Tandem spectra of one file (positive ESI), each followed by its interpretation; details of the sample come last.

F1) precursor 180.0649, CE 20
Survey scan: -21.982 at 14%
105.034 : 999 "C7H5O+ loss of C2H5NO2" / 138.066 : 151
Best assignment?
The ion is C9H10NO3+. This scan alone may not settle the call. RT = 5.0 min

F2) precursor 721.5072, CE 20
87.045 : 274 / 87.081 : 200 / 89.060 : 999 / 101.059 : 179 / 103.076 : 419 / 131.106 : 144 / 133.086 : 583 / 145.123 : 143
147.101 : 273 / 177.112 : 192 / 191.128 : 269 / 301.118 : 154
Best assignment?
Small ions: 89.060 C4H9O2+, 87.045 C4H7O2+. No formula scored well. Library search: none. The spectrum may be mixed. RT = 5.0 min

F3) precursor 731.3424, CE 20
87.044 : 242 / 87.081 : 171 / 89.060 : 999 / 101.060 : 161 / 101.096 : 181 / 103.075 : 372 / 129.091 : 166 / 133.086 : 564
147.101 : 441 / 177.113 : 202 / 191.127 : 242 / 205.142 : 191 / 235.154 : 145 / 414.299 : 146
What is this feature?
Small ions: 89.060 C4H9O2+, 87.044 C4H7O2+. Candidate ion formulas, none certain: C42H51O11+, score 0.12; C35H55O16+, score 0.10. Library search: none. The spectrum may be mixed. RT = 5.0 min

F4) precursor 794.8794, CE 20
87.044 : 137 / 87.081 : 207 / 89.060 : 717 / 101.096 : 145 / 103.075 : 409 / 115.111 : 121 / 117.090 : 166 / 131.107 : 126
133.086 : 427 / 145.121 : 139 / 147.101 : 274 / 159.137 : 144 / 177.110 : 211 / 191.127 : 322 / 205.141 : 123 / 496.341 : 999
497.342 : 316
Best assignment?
Small ions: 89.060 C4H9O2+, 87.044 C4H7O2+. No formula scored well. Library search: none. The spectrum may be mixed. RT = 5.0 min

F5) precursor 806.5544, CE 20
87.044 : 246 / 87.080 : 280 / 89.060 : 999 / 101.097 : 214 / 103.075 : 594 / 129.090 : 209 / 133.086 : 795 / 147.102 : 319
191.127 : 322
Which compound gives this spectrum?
Small ions: 89.060 C4H9O2+, 87.044 C4H7O2+. No formula scored well. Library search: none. The spectrum may be mixed. RT = 5.0 min

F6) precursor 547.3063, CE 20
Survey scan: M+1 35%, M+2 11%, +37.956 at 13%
104.108 : 60 "C5H14NO+" / 184.072 : 84 / 339.270 : 31 / 414.301 : 999 "C23H44NO3S+" / 415.303 : 245 / 416.306 : 57 / 432.311 : 389 "C23H46NO4S+" / 433.312 : 125
434.318 : 22 / 449.336 : 100 "C26H45N2O4+ loss of H2O4S" / 450.328 : 57 / 512.270 : 22 / 544.341 : 39 / 545.344 : 45 / 547.305 : 66 "C26H47N2O8S+ precursor"
Best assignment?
Likely formula C26H43NO8S ([M+NH4]+, ion C26H47N2O8S+). RT = 5.0 min.
Chance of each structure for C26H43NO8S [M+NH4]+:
CC(CCC(=O)NCC(=O)O)C1CCC2C3C(O)CC4CC(OS(=O)(=O)O)CCC4(C)C3CCC12C (0.06)
glycochenodeoxycholic acid 7-sulfate, CC(CCC(=O)NCC(=O)O)C1CCC2C3C(OS(=O)(=O)O)CC4CC(O)CCC4(C)C3CCC12C (0.05)
glycodeoxycholic acid 3-sulfate, CC(CCC(=O)NCC(=O)O)C1CCC2C3CCC4CC(OS(=O)(=O)O)CCC4(C)C3CC(O)C12C (0.04)
other (0.85)

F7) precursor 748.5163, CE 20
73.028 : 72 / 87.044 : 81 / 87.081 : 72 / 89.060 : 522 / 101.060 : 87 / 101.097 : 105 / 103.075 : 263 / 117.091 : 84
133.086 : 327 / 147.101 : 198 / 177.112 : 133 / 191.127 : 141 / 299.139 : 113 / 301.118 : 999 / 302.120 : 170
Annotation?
Small ions: 89.060 C4H9O2+, 87.044 C4H7O2+, 73.028 C3H5O2+. No formula scored well. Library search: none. The spectrum may be mixed. RT = 5.0 min

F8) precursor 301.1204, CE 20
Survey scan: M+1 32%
255.112 : 999 "C15H15N2O2+ loss of CH2O2" / 299.137 : 284 / 301.119 : 837 "C16H17N2O4+ precursor"
Identity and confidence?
Ion formula probably C16H17N2O4+. This scan alone may not settle the call. RT = 5.0 min

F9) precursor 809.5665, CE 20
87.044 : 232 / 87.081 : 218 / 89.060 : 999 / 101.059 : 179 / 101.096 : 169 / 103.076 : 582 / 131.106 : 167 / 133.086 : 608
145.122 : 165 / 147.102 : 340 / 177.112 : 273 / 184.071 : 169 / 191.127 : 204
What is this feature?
Small ions: 89.060 C4H9O2+, 87.044 C4H7O2+. No formula scored well. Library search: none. The spectrum may be mixed. RT = 5.0 min

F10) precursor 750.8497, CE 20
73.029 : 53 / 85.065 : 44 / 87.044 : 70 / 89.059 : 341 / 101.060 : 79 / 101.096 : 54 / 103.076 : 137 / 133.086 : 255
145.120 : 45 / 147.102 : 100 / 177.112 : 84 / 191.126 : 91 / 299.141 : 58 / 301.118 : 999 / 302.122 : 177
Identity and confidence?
Small ions: 89.059 C4H9O2+, 87.044 C4H7O2+, 73.029 C3H5O2+. No formula scored well. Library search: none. The spectrum may be mixed. RT = 5.1 min

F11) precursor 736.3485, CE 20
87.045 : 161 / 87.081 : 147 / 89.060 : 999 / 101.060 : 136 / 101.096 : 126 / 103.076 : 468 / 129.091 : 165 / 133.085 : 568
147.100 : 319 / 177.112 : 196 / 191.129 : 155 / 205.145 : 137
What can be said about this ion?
Small ions: 89.060 C4H9O2+, 87.045 C4H7O2+. Candidate ion formulas, none certain: C44H50NO9+, score 0.10. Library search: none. The spectrum may be mixed. RT = 5.1 min

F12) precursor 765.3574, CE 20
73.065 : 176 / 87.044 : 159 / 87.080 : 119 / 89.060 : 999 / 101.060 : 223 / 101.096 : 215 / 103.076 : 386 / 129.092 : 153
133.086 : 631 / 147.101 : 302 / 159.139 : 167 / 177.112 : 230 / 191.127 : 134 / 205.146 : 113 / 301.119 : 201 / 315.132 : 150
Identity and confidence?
Small ions: 89.060 C4H9O2+, 87.044 C4H7O2+. No formula scored well. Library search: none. The spectrum may be mixed. RT = 5.1 min

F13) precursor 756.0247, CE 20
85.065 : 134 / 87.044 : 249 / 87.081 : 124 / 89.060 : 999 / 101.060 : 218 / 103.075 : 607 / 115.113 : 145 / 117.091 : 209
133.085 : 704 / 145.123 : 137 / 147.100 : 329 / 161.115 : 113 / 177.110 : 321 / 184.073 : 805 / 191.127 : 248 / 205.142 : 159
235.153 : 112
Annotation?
Small ions: 89.060 C4H9O2+, 87.044 C4H7O2+. No formula scored well. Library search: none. The spectrum may be mixed. RT = 5.1 min

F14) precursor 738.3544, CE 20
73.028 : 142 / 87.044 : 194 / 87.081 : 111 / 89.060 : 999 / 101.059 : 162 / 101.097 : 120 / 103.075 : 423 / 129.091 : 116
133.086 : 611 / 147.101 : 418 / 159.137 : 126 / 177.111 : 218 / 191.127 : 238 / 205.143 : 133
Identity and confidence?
Small ions: 89.060 C4H9O2+, 87.044 C4H7O2+, 73.028 C3H5O2+. Candidate ion formulas, none certain: C33H56NO17+, score 0.39. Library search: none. The spectrum may be mixed. RT = 5.1 min

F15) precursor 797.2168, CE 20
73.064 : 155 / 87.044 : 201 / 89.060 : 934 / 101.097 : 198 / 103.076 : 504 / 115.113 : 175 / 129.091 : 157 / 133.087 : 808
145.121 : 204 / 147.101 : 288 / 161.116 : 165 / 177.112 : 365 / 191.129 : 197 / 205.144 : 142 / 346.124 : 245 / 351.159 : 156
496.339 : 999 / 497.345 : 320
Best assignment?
Small ions: 89.060 C4H9O2+, 87.044 C4H7O2+. No formula scored well. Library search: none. The spectrum may be mixed. RT = 5.1 min

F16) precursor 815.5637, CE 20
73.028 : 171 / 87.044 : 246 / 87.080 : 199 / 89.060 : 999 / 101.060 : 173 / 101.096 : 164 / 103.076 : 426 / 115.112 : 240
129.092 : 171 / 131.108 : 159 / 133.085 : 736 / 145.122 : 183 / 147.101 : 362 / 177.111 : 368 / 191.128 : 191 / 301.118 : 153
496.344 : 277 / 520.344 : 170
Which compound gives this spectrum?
Small ions: 89.060 C4H9O2+, 87.044 C4H7O2+, 73.028 C3H5O2+. No formula scored well. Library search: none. The spectrum may be mixed. RT = 5.1 min

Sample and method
Organism or sample type: Homo sapiens
MS platform: Bruker Impact II QqTOF
Study design: Serum metabolomics of adults with NAFLD-related cirrhosis, grouped as compensated or decompensated at baseline. The study asks whether serum metabolic signatures support gut microbial signatures of hepatic decompensation.
Preparation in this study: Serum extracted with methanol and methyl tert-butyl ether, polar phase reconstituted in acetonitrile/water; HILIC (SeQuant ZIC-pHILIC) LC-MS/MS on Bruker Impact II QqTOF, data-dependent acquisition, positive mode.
Run details: clinical group: compensated NAFLD-related cirrhosis; material: serum; method: HILIC; SeQuant ZIC-pHILIC Column; Bruker Impact II QqTOF; chromatography: HILIC; SeQuant ZIC-pHILIC Column
Data set: Cirrhosis-related metabolomics study
